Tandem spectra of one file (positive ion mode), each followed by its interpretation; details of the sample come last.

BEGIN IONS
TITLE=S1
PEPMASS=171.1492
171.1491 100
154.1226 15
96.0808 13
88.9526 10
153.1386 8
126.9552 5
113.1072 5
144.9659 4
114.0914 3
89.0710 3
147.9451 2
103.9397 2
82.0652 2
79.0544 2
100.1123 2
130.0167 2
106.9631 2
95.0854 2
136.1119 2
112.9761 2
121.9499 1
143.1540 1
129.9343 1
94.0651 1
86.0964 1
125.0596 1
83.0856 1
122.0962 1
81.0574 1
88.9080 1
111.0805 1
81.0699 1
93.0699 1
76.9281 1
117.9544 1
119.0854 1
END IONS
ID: Likely formula C9H18N2O ([M+H]+, ion C9H19N2O+). Observed at 0.7 min.
Assigned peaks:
- 79.0544 C6H7+ loss of C3H12N2O
- 81.0699 C6H9+ loss of C3H10N2O
- 82.0652 C5H8N+ loss of C4H11NO
- 83.0856 C6H11+ loss of C3H8N2O
- 86.0964 C5H12N+ loss of C4H7NO
- 89.0710 C3H9N2O+ loss of C6H10
- 93.0699 C7H9+ loss of C2H10N2O
- 94.0651 C6H8N+ loss of C3H11NO
- 95.0854 C7H11+ loss of C2H8N2O
- 96.0808 C6H10N+ loss of C3H9NO
- 100.1123 C6H14N+ loss of C3H5NO
- 111.0805 C7H11O+ loss of C2H8N2
- 113.1072 C6H13N2+ loss of C3H6O
- 114.0914 C6H12NO+ loss of C3H7N
- 122.0962 C8H12N+ loss of CH7NO
- 136.1119 C9H14N+ loss of H2O + NH3
- 143.1540 C8H19N2+ loss of CO
- 153.1386 C9H17N2+ loss of H2O
- 154.1226 C9H16NO+ loss of NH3
- 171.1491 C9H19N2O+ (precursor)

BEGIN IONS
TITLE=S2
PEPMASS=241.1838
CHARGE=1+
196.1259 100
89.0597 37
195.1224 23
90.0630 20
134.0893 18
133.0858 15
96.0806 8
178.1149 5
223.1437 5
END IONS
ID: Ion formula C10H26NO5+; adduct and structure open. The selected precursor is its M+1 isotope peak. Observed at 1.7 min.

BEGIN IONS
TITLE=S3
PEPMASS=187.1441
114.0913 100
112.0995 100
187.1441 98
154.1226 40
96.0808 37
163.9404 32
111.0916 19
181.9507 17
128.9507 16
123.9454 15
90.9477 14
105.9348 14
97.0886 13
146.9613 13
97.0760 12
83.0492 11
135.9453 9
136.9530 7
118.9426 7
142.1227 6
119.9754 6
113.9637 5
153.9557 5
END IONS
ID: Likely formula C9H18N2O2 ([M+H]+, ion C9H19N2O2+). Observed at 2.2 min.
Assigned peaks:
- 83.0492 C5H7O+
- 96.0808 C6H10N+ loss of C3H9NO2
- 97.0760 C5H9N2+ loss of C4H10O2
- 111.0916 C6H11N2+ loss of C3H8O2
- 114.0913 C6H12NO+ loss of C3H7NO
- 142.1227 C8H16NO+ loss of CH3NO
- 187.1441 C9H19N2O2+ (precursor)

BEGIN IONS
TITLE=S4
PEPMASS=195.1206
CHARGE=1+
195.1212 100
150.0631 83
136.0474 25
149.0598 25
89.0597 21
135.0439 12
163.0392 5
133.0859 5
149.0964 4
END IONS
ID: Losses from the precursor: C2H7N to 150.0631, C3H9N to 136.0474. Observed at 2.4 min.

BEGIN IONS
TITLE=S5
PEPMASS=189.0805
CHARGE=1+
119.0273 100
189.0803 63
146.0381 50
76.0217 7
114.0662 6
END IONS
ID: Likely formula C6H12N4OS ([M+H]+, ion C6H13N4OS+). Observed at 2.8 min.
Assigned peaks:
- 76.0217 C2H6NS+
- 114.0662 C4H8N3O+ loss of C2H5NS
- 119.0273 C3H7N2OS+ loss of C3H6N2
- 146.0381 C4H8N3OS+ loss of C2H5N
- 189.0803 C6H13N4OS+ (precursor)
Possible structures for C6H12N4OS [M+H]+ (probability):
- 14% CN(C)c1nsc(OCCN)n1 (in silico)
- 86% not listed

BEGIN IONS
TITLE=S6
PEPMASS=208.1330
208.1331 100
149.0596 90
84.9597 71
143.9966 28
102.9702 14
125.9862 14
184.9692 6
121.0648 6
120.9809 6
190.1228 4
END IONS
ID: Ion formula C12H18NO2+; adduct and structure open. Observed at 3.0 min.

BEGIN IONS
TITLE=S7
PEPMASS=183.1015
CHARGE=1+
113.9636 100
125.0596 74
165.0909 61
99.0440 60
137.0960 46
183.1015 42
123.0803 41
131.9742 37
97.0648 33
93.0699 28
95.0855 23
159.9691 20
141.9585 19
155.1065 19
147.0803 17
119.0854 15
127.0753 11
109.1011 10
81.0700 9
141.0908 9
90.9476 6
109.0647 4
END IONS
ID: Likely formula C10H14O3 ([M+H]+, ion C10H15O3+). Observed at 3.2 min.
Assigned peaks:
- 81.0700 C6H9+
- 93.0699 C7H9+ loss of C3H6O3
- 95.0855 C7H11+ loss of C3H4O3
- 97.0648 C6H9O+ loss of C4H6O2
- 99.0440 C5H7O2+ loss of C5H8O
- 109.0647 C7H9O+ loss of C3H6O2
- 109.1011 C8H13+ loss of C2H2O3
- 119.0854 C9H11+ loss of CH2O2 + H2O
- 123.0803 C8H11O+ loss of C2H4O2
- 125.0596 C7H9O2+ loss of C3H6O
- 127.0753 C7H11O2+ loss of C3H4O
- 137.0960 C9H13O+ loss of CH2O2
- 141.0908 C8H13O2+ loss of C2H2O
- 147.0803 C10H11O+ loss of 2 H2O
- 155.1065 C9H15O2+ loss of CO
- 165.0909 C10H13O2+ loss of H2O
- 183.1015 C10H15O3+ (precursor)

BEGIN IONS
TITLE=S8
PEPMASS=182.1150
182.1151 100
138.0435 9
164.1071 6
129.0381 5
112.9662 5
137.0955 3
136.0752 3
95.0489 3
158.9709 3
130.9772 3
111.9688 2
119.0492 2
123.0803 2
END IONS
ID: Low-mass fragments fit 136.0752 C8H10NO+. Commonly read as 136.0752 (tyrosine immonium), though other structures fit. Observed at 3.2 min.

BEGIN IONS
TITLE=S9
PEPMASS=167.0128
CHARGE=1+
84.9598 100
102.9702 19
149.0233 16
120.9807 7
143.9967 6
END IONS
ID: Likely inorganic or metal-containing ion. Observed at 3.3 min.

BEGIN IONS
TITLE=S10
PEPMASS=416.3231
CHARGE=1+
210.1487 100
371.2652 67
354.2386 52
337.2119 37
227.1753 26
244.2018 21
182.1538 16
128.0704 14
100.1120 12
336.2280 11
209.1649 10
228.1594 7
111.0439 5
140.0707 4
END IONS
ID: Losses from the precursor: C2H7N to 371.2652. Low-mass fragments fit 128.0704 C6H10NO2+, 111.0439 C6H7O2+, 100.1120 C6H14N+. Observed at 3.4 min.

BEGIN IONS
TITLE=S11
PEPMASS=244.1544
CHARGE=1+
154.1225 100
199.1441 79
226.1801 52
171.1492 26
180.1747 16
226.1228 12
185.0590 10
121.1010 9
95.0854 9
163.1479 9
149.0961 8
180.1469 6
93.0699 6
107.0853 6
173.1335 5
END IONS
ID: Ion formula C12H22NO4+; adduct and structure open. This scan alone may not settle the call. Observed at 3.6 min.

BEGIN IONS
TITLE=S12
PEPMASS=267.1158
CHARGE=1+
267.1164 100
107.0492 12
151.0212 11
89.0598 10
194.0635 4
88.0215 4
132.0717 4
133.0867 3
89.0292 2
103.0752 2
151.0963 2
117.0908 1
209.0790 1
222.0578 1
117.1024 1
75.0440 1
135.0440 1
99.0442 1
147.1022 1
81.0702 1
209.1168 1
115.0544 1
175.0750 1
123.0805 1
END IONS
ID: Low-mass fragments fit 117.1024 C5H13N2O+, 115.0544 C9H7+, 107.0492 C7H7O+, 103.0752 C5H11O2+, 99.0442 C5H7O2+, 89.0598 C4H9O2+, 81.0702 C6H9+, 75.0440 C3H7O2+. Commonly read as 89.0598 (polyethylene glycol unit), though other structures fit. Observed at 3.6 min.

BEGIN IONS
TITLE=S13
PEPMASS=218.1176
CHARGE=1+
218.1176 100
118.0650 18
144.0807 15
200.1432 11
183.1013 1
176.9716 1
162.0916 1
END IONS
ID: Likely formula C13H15NO2 ([M+H]+, ion C13H16NO2+). Observed at 3.8 min.
Assigned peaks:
- 118.0650 C8H8N+
- 144.0807 C10H10N+ loss of C3H6O2
- 162.0916 C10H12NO+ loss of C3H4O
- 218.1176 C13H16NO2+ (precursor)

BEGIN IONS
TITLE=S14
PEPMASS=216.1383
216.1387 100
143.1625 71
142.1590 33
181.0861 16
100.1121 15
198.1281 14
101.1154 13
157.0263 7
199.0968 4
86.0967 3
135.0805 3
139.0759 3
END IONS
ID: Ion formula probably C14H18NO+. Observed at 3.8 min.

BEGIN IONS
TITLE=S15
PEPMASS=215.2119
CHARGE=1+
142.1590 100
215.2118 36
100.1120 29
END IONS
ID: Likely formula C12H26N2O ([M+H]+, ion C12H27N2O+). Class: Carboxylic acids and derivatives. Observed at 3.8 min.
Assigned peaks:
- 100.1120 C6H14N+
- 142.1590 C9H20N+ loss of C3H7NO
- 215.2118 C12H27N2O+ (precursor)

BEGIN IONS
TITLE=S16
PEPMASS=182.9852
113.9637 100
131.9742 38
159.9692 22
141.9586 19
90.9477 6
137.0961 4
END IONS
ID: Likely inorganic or metal-containing ion. Observed at 3.8 min.

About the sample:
Source given for the study: environmental samples
Acquired on: Q Exactive
Preparation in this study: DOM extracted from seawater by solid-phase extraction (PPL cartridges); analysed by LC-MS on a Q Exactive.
Sample: method: Q Exactive LC-MS; extract: solid-phase extraction (PPL); setting: coral reef; material: coral reef seawater dissolved organic matter
Title: DOM - Curacao Coral Reef
Keywords: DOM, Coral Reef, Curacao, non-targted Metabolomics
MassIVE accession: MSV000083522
